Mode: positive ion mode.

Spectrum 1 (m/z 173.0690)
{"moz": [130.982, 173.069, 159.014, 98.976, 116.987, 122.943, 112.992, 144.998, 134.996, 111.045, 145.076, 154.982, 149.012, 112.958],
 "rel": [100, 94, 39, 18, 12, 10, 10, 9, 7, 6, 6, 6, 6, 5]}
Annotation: Low-mass fragments fit 111.045 C6H7O2+. No formula scored well. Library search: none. RT = 1.6 min

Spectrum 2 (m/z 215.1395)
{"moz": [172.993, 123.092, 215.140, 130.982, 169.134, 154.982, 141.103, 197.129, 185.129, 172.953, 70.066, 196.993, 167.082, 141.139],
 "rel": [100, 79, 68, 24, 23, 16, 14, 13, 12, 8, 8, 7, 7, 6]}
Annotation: C10H19N2O3+; most likely C10H18N2O3 as [M+H]+. No structure assigned. RT = 1.3 min.
Peaks: 215.140 C10H19N2O3+ precursor | 197.129 C10H17N2O2+ | 185.129 C9H17N2O2+ | 169.134 C9H17N2O+ | 167.082 C8H11N2O2+ | 141.139 C8H17N2+ | 141.103 C7H13N2O+ | 123.092 C7H11N2+ | 70.066 C4H8N+

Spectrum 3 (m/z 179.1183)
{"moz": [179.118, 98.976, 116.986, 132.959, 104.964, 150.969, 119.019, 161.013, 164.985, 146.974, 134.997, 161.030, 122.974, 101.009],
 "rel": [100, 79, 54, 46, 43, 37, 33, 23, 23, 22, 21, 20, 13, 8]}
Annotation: Best ion formula, uncertain: C10H15N2O+. Some main peaks are unassigned, so the spectrum may be mixed. RT = 3.1 min

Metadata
Source: Erwinia endophytica
Mass spectrometer: Q Exactive
Study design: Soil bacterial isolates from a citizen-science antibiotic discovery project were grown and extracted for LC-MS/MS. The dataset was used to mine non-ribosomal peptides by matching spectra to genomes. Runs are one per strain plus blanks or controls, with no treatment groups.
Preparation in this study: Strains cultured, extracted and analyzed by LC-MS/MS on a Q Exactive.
This injection: strain: BSTT30
Study: Tiny Earth JGI strains Batch 1
Accession: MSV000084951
